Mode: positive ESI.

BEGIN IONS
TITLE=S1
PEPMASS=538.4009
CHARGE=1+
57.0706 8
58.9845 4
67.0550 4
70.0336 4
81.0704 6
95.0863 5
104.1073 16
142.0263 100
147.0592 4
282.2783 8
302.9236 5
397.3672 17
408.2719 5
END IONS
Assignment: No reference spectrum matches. Tentative formulas, best first: C31H57NO4P+ 0.11. Low-mass fragments fit 104.1073 C5H14NO+, 81.0704 C6H9+. Retention time: 482 s.

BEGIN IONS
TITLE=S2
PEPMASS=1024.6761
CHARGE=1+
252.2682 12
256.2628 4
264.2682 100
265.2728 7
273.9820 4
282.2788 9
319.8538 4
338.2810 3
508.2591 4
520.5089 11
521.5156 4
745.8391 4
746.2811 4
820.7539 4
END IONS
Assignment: Ion C52H98NO18+, likely [M+H]+ of C52H97NO18; structure open. Class: Sphingolipids. Retention time: 541 s.
Structure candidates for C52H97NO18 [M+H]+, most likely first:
CCCCCCCCCCCCCC=CC(O)C(COC1OC(CO)C(OC2OC(CO)C(OC3OC(CO)C(O)C(O)C3O)C(O)C2O)C(O)C1O)NC(=O)CCCCCCCCCCCCCCC: 0.29
iGb3Cer d18:1/16:0, CCCCCCCCCCCCCC=CC(O)C(COC1OC(CO)C(OC2OC(CO)C(O)C(OC3OC(CO)C(O)C(O)C3O)C2O)C(O)C1O)NC(=O)CCCCCCCCCCCCCCC: 0.09
CCCCCCCCCCCCCC=CC(O)C(COC1OC(COC2OC(COC3OC(CO)C(O)C(O)C3O)C(O)C(O)C2O)C(O)C(O)C1O)NC(=O)CCCCCCCCCCCCCCC: 0.05
something else: 0.57
Peak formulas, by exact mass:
252.2682 C17H34N+
264.2682 C18H34N+
282.2788 C18H36NO+

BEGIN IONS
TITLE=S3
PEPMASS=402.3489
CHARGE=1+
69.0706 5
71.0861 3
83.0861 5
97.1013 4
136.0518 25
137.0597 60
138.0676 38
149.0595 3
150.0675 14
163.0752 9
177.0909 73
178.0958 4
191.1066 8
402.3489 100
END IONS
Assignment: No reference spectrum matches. No formula scored well. Low-mass fragments fit 97.1013 C7H13+, 83.0861 C6H11+. Retention time: 579 s.

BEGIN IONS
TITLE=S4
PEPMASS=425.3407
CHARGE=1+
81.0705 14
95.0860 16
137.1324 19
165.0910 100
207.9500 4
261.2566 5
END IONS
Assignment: Ion C29H45O2+, likely [M+H]+ of C29H44O2; structure open. Retention time: 577 s.
Structure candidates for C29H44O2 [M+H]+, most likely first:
alpha-Tocotrienol, CC(C)=CCCC(C)=CCCC(C)=CCCC1(C)CCc2c(C)c(O)c(C)c(C)c2O1: 0.48
C=C(CCC=C(C)CCC=C(C)CCC=C(C)C)CCc1c(C)c(O)c(C)c(C)c1O: 0.10
C=CC(=C(C)CCC=C(C)CCCC(C)C)C1(C)CCc2c(C)c(O)c(C)c(C)c2O1: 0.04
something else: 0.38
Peak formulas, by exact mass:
81.0705 C6H9+
95.0860 C7H11+
137.1324 C10H17+
165.0910 C10H13O2+

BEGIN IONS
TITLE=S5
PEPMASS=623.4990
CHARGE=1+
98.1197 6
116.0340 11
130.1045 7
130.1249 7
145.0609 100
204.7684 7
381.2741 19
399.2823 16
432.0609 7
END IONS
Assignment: Ion formula probably C36H67N2O6+. Another ion of the same compound would help confirm this. Retention time: 582 s.
Peak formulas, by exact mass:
116.0340 C4H6NO3+
145.0609 C5H9N2O3+

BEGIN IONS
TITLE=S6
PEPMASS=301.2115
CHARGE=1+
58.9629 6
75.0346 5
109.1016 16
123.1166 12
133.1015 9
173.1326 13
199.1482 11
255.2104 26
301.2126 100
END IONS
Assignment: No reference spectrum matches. No formula scored well. Low-mass fragments fit 123.1166 C9H15+, 109.1016 C8H13+. Retention time: 492 s.

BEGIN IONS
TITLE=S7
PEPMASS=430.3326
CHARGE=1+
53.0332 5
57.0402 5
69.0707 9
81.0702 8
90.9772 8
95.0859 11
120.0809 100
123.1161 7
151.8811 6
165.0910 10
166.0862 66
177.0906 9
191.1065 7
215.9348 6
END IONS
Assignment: A weak lead: FA 18:1 amide of phenylalanine, C27H43NO3, [M+H]+. Retention time: 496 s.
Peak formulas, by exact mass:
69.0707 C5H9+
81.0702 C6H9+
95.0859 C7H11+
120.0809 C8H10N+
165.0910 C10H13O2+
166.0862 C9H12NO2+
177.0906 C11H13O2+
191.1065 C12H15O2+

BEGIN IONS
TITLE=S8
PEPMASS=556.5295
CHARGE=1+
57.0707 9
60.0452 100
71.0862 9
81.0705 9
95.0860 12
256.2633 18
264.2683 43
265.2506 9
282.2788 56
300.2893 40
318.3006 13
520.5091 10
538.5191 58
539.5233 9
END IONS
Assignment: Likely the lipid Cer 34:0;O3 (C34H69NO4, [M+H]+). Retention time: 539 s.
Peak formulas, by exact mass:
57.0707 C4H9+
60.0452 C2H6NO+
71.0862 C5H11+
81.0705 C6H9+
95.0860 C7H11+
256.2633 C16H34NO+
264.2683 C18H34N+
282.2788 C18H36NO+
300.2893 C18H38NO2+
318.3006 C18H40NO3+
520.5091 C34H66NO2+ (loss of 2 H2O)
538.5191 C34H68NO3+ (loss of H2O)

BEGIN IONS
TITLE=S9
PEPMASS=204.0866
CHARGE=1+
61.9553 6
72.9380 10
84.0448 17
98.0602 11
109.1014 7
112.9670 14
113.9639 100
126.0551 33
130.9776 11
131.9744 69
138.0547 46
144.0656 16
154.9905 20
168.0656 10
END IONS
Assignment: Ion formula C8H14NO5+; adduct and structure open. Much of the strong signal is not assigned to this ion. Retention time: 524 s.

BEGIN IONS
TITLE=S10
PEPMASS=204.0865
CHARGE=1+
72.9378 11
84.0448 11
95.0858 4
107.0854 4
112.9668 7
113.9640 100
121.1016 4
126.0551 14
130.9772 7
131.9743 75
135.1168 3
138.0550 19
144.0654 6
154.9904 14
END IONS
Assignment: Ion formula C8H14NO5+; adduct and structure open. Much of the strong signal is not assigned to this ion. Retention time: 494 s.

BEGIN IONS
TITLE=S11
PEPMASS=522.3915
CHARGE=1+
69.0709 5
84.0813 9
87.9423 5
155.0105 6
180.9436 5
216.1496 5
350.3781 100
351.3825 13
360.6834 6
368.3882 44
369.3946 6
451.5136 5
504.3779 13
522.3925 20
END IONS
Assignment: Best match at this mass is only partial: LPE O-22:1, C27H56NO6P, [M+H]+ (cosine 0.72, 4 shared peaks). Tentative formulas, best first: C27H57NO6P+ 0.90. If right, neutral C27H56NO6P, [M+H]+. Under C27H57NO6P+: fragments: 368.3882 C24H50NO+, 350.3781 C24H48N+, 155.0105 C3H8O5P+, 84.0813 C5H10N+, 69.0709 C5H9+. Retention time: 503 s.

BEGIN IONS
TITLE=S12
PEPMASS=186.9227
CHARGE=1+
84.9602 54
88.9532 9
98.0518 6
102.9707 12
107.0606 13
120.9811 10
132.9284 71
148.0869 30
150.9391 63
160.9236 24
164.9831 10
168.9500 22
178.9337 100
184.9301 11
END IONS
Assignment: Reads as inorganic or metal-containing ion. Retention time: 724 s.

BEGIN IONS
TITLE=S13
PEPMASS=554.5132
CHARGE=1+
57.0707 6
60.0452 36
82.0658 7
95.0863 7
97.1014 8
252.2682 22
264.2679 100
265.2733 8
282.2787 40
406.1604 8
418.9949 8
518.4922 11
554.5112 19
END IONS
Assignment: Ion formula C34H68NO4+; adduct and structure open. Retention time: 548 s.

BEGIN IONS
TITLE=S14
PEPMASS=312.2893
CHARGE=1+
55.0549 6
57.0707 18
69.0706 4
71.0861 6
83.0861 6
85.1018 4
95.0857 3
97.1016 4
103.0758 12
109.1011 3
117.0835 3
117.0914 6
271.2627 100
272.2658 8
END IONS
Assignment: Ion formula probably C19H38NO2+. Retention time: 548 s.
Peak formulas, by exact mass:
55.0549 C4H7+
57.0707 C4H9+
69.0706 C5H9+
71.0861 C5H11+
83.0861 C6H11+
103.0758 C5H11O2+
117.0914 C6H13O2+
271.2627 C17H35O2+ (loss of C2H3N)

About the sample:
Organism or sample type: Rattus norvegicus
Mass spectrometer: Q Exactive
Material: feces
Extract: methanol-water methanol-water (1:1)
Treatment: control diet
Latitude and longitude as deposited: 42.06 N, 87.67 W
Time: time point 2
Strain: Sprague Dawley
Method: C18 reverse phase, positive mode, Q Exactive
Title: ONR Primary - Stool and Plasma
Repository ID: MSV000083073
